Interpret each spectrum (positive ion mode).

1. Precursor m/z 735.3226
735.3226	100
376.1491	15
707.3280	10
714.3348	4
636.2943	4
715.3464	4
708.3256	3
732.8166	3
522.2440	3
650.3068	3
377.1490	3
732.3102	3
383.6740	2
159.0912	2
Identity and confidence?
Tentatively Citrusin II, CC1NC(=O)C2CCCN2C(=O)CNC(=O)CNC(=O)C(Cc2c[nH]c3ccccc23)NC(=O)C(Cc2ccccc2)NC(=O)C2CCCN2C1=O or a related isomer (C37H44N8O7, [M+Na]+). A better scan would help confirm this. (p = 0.51). Retention 3.9 min.
Annotated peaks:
- 159.0912 = C10H11N2+
- 707.3280 = C36H44N8NaO6+ (loss of CO)

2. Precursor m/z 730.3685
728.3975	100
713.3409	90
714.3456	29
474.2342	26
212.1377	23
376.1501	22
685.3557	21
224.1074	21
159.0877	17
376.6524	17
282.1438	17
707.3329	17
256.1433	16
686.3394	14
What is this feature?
Composition C37H48N9O7+; not identified further. Another ion of the same compound would help confirm this. (p = 0.96). Retention 3.9 min.
Annotated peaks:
- 159.0877 = C5H11N4O2+
- 256.1433 = C15H18N3O+
- 686.3394 = C35H44N9O6+ (loss of C2H4O)
- 713.3409 = C37H45N8O7+ (loss of NH3)

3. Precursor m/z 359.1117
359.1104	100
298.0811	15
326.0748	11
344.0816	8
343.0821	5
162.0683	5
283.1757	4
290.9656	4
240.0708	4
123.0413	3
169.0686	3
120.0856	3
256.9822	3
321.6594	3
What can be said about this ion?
C19H19O7+; most likely C19H18O7 as [M+H]+. No structure assigned. Retention 4.0 min.

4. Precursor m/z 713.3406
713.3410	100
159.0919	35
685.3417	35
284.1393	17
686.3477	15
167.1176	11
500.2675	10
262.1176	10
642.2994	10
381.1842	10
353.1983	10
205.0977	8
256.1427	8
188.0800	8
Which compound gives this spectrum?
C37H45N8O7+; most likely C37H44N8O7 as [M+H]+. No structure assigned. Class: Carboxylic acids and derivatives. A better scan would help confirm this. (p = 0.93). Retention 4.0 min.
Annotated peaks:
- 159.0919 = C10H11N2+
- 167.1176 = C9H15N2O+
- 205.0977 = C11H13N2O2+
- 256.1427 = C15H18N3O+
- 262.1176 = C13H16N3O3+
- 284.1393 = C16H18N3O2+
- 642.2994 = C34H40N7O6+ (loss of C3H5NO)
- 685.3417 = C36H45N8O6+ (loss of CO)
- 713.3410 = precursor
Possible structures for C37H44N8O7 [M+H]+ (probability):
- CC1NC(=O)CNC(=O)CNC(=O)C(Cc2ccccc2)NC(=O)C(Cc2c[nH]c3ccccc23)NC(=O)C2CCCN2C(=O)C2CCCN2C1=O (in silico): 19%
- other: 81%

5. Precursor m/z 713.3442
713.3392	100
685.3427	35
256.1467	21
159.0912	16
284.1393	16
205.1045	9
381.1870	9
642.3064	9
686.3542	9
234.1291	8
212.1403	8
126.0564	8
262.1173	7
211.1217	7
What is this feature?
C37H45N8O7+; most likely C37H44N8O7 as [M+H]+. No structure assigned. Class: Carboxylic acids and derivatives. A better scan would help confirm this. (p = 0.91). Retention 4.0 min.
Annotated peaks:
- 159.0912 = C10H11N2+
- 211.1217 = C14H15N2+
- 262.1173 = C13H16N3O3+
- 284.1393 = C16H18N3O2+
- 642.3064 = C34H40N7O6+ (loss of C3H5NO)
- 685.3427 = C36H45N8O6+ (loss of CO)
- 713.3392 = precursor
Possible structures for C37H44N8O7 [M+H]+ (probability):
- CC1NC(=O)CNC(=O)CNC(=O)C(Cc2ccccc2)NC(=O)C(Cc2c[nH]c3ccccc23)NC(=O)C2CCCN2C(=O)C2CCCN2C1=O (in silico): 19%
- other: 81%

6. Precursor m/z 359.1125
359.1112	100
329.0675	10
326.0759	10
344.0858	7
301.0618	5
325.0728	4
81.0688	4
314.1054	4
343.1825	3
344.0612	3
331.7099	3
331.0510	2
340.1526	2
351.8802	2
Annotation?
Best ion formula, uncertain: C19H19O7+. Retention 4.2 min.

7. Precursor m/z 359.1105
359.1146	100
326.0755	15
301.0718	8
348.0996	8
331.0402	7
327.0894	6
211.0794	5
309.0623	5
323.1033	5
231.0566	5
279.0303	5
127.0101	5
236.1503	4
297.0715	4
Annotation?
Composition C19H19O7+; not identified further. A better scan would help confirm this. Retention 4.2 min.

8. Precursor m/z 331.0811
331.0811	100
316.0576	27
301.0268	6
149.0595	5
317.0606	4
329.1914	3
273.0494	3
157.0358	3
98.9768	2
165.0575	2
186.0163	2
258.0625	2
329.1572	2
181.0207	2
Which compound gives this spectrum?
Best ion formula, uncertain: C17H15O7+. (p = 0.68). Retention 4.2 min.
Annotated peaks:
- 149.0595 = C9H9O2+
- 331.0811 = precursor

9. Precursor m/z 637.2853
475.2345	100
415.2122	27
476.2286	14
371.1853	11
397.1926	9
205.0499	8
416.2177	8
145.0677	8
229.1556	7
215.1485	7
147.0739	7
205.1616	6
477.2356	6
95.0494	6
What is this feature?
Composition C32H45O13+; not identified further. A better scan would help confirm this. Retention 4.3 min.

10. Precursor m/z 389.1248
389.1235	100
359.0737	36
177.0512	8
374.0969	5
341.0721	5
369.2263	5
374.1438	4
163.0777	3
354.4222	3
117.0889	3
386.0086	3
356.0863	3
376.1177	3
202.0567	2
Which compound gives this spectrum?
Best ion formula, uncertain: C20H21O8+. Class: Flavonoids. (p = 0.59). Retention 4.4 min.
Annotated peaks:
- 359.0737 = C18H15O8+ (loss of C2H6)
- 389.1235 = precursor

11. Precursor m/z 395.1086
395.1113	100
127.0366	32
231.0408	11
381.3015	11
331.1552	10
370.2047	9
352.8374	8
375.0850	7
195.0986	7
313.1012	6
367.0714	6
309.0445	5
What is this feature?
Composition C20H20NaO7+; not identified further. A better scan would help confirm this. Retention 4.5 min.

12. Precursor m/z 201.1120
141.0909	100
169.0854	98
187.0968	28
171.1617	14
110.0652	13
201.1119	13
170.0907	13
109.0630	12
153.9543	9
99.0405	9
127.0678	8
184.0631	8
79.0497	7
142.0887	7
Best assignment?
C10H17O4+; most likely C10H16O4 as [M+H]+. No structure assigned. A better scan would help confirm this. (p = 0.81). Retention 4.5 min.
Annotated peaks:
- 109.0630 = C7H9O+ (loss of C3H8O3)
- 141.0909 = C8H13O2+ (loss of C2H4O2)
- 169.0854 = C9H13O3+ (loss of CH4O)
- 187.0968 = C9H15O4+ (loss of CH2)
- 201.1119 = precursor
Possible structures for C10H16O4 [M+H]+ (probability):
- dimethyl cyclohexanedicarboxylate, COC(=O)C1CCC(C(=O)OC)CC1: 13%
- dimethyl cyclohexane-1,1-dicarboxylate, COC(=O)C1(C(=O)OC)CCCCC1: 5%
- other: 82%

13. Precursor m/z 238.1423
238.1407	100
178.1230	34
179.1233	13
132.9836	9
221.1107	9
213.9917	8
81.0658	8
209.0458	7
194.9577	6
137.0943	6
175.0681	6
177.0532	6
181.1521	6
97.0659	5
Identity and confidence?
Composition C13H20NO3+; not identified further. A better scan would help confirm this. Retention 4.7 min.

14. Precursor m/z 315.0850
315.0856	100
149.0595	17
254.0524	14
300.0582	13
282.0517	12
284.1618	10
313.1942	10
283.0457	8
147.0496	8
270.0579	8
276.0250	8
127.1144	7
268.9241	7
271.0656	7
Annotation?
Best ion formula, uncertain: C17H15O6+. Retention 4.7 min.

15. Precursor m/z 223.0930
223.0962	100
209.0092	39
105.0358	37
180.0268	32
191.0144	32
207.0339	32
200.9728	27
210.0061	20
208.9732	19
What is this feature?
Reads as siloxane background ion. A better scan would help confirm this. (p = 0.93). Retention 4.7 min.

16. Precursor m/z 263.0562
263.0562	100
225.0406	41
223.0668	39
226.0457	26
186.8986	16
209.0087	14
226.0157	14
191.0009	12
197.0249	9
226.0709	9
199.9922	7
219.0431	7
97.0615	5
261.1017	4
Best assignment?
Reads as siloxane background ion. A better scan would help confirm this. (p = 0.93). Retention 4.8 min.

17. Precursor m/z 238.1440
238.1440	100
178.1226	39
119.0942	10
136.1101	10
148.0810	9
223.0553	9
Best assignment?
Best ion formula, uncertain: C13H20NO3+. (p = 0.76). Retention 4.8 min.
Annotated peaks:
- 136.1101 = C9H14N+
- 178.1226 = C11H16NO+ (loss of C2H4O2)
- 238.1440 = precursor
Possible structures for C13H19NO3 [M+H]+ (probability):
- (3-acetyl-5-ethyl-1,4-dimethylpyrrol-2-yl)methyl acetate, CCc1c(C)c(C(C)=O)c(COC(C)=O)n1C: 13%
- other: 87%

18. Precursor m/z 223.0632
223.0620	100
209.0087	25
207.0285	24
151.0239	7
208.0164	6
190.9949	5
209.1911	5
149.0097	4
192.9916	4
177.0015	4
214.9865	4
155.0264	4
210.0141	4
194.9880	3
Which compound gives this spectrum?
Reads as metal adduct ion. (p = 0.72). Retention 4.8 min.

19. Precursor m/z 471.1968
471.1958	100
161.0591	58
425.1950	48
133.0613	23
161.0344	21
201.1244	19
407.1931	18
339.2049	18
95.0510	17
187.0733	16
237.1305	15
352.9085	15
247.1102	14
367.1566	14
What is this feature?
Tentatively Limonin, CC1(C)OC2CC(=O)OCC23C1CC(=O)C1(C)C3CCC2(C)C(c3ccoc3)OC(=O)C3OC321 (C26H30O8, [M+H]+). Retention 4.8 min.

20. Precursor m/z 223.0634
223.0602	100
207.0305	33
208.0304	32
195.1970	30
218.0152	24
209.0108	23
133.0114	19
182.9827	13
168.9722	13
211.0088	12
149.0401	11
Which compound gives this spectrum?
Reads as siloxane background ion. A better scan would help confirm this. (p = 0.93). Retention 4.9 min.

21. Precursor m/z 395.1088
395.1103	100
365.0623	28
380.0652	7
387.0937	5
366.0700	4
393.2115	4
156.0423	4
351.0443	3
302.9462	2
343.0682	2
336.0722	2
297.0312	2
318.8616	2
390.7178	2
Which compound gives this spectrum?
C20H20NaO7+; most likely C20H20O7 as [M+Na]+. No structure assigned. A better scan would help confirm this. (p = 0.78). Retention 4.9 min.
Annotated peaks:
- 351.0443 = C17H12NaO7+ (loss of C3H8)
- 365.0623 = C18H14NaO7+ (loss of C2H6)
- 395.1103 = precursor

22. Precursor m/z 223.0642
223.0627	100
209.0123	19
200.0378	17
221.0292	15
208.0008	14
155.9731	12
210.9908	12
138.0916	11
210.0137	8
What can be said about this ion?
Reads as siloxane background ion. A better scan would help confirm this. (p = 0.93). Retention 4.9 min.

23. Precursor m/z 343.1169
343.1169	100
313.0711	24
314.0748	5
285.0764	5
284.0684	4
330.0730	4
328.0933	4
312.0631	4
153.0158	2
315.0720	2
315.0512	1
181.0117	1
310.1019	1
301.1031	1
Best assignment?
[M+H]+ of C19H18O6; probably 6-Demethoxytangeretin, COc1ccc(-c2cc(=O)c3c(OC)cc(OC)c(OC)c3o2)cc1 or a near isomer. Class: Flavonoids. (p = 0.87). Retention 4.9 min.
Annotated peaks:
- 181.0117 = C8H5O5+
- 285.0764 = C16H13O5+ (loss of C3H6O)
- 313.0711 = C17H13O6+ (loss of C2H6)
- 343.1169 = precursor
Possible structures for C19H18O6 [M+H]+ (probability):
- 6-Demethoxytangeretin, COc1ccc(-c2cc(=O)c3c(OC)cc(OC)c(OC)c3o2)cc1: 23%
- Scutellarein tetramethyl ether, COc1ccc(-c2cc(=O)c3c(OC)c(OC)c(OC)cc3o2)cc1: 11%
- COc1ccc(-c2coc3c(OC)c(OC)cc(OC)c3c2=O)cc1: 4%
- other: 62%

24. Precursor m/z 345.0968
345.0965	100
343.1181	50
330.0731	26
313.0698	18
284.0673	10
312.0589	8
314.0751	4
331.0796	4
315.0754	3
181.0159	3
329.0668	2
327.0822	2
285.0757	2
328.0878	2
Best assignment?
Composition C18H17O7+; not identified further. Class: Flavonoids. (p = 1.00). Retention 4.9 min.
Annotated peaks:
- 285.0757 = C16H13O5+ (loss of C2H4O2)
- 313.0698 = C17H13O6+ (loss of CH4O)
- 327.0822 = C18H15O6+ (loss of H2O)
- 329.0668 = C17H13O7+ (loss of CH4)
- 331.0796 = C17H15O7+ (loss of CH2)
- 345.0965 = precursor

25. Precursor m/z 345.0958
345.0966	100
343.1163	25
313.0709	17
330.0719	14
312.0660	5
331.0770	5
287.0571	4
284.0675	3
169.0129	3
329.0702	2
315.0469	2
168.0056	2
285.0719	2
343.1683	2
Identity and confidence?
Composition C18H17O7+; not identified further. Class: Flavonoids. (p = 1.00). Retention 4.9 min.
Annotated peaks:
- 169.0129 = C7H5O5+
- 285.0719 = C16H13O5+ (loss of C2H4O2)
- 313.0709 = C17H13O6+ (loss of CH4O)
- 315.0469 = C16H11O7+ (loss of C2H6)
- 345.0966 = precursor

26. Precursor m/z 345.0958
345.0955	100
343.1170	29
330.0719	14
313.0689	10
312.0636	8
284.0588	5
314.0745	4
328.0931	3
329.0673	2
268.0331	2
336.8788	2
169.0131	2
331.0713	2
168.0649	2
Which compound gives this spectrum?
Best ion formula, uncertain: C18H17O7+. (p = 0.68). Retention 5.0 min.
Annotated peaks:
- 169.0131 = C7H5O5+
- 313.0689 = C17H13O6+ (loss of CH4O)
- 329.0673 = C17H13O7+ (loss of CH4)
- 345.0955 = precursor

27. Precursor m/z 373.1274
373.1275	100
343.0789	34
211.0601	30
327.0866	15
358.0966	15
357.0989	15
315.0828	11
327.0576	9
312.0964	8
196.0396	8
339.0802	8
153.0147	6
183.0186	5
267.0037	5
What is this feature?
Tentatively Sinensetin, COc1ccc(-c2cc(=O)c3c(OC)c(OC)c(OC)cc3o2)cc1OC or a related isomer (C20H20O7, [M+H]+). Class: Flavonoids. (p = 0.58). Retention 5.0 min.
Annotated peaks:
- 211.0601 = C10H11O5+
- 315.0828 = C17H15O6+ (loss of C3H6O)
- 327.0866 = C18H15O6+ (loss of C2H6O)
- 343.0789 = C18H15O7+ (loss of C2H6)
- 357.0989 = C19H17O7+ (loss of CH4)
- 373.1275 = precursor

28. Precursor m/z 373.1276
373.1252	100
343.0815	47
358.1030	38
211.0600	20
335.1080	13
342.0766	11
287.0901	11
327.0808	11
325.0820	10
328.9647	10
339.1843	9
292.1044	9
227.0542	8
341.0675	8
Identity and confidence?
C20H21O7+; most likely C20H20O7 as [M+H]+. No structure assigned. Class: Flavonoids. (p = 0.83). Retention 5.0 min.
Annotated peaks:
- 211.0600 = C10H11O5+
- 227.0542 = C10H11O6+
- 287.0901 = C16H15O5+ (loss of C4H6O2)
- 335.1080 = C17H19O7+ (loss of C3H2)
- 343.0815 = C18H15O7+ (loss of C2H6)
- 373.1252 = precursor

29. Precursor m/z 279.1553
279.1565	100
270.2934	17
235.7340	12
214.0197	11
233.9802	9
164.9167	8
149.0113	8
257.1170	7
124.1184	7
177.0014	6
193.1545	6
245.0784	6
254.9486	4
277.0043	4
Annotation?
Best ion formula, uncertain: C14H24NaO4+. Another ion of the same compound would help confirm this. Retention 5.0 min.

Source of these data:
Source: Citrus sinensis
Instrument: maXis 4G
Extract: ethanol (100%)
Material: leaf
Project: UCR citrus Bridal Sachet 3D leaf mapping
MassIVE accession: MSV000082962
